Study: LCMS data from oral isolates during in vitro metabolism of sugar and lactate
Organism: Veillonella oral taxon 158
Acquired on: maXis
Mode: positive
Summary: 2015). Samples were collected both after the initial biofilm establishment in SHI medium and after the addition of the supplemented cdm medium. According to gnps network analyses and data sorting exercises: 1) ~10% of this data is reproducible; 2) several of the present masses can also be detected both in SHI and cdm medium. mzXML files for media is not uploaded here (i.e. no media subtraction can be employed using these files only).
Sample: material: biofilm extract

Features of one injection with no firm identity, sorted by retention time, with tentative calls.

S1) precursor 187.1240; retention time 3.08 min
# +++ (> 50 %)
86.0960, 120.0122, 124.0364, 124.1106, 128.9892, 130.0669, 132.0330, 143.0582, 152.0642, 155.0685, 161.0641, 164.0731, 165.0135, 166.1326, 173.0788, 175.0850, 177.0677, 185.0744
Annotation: Tentative composition C12H15N2+. Possibly formed in the source. Much of the strong signal is not assigned to this ion.

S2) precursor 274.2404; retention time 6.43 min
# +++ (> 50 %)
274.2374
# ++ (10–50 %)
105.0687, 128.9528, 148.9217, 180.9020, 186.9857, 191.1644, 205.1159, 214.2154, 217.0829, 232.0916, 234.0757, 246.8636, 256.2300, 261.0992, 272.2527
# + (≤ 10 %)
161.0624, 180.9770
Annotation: Losses from the precursor: H2O to 256.2300, C2H4O2 to 214.2154. No confident formula. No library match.

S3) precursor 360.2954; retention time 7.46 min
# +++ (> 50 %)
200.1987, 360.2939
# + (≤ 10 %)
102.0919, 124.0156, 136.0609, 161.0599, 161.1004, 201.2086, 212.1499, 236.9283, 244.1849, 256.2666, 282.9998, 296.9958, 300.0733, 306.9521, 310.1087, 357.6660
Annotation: Ranked ion formulas (unconfirmed): C23H38NO2+, score 0.12. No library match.
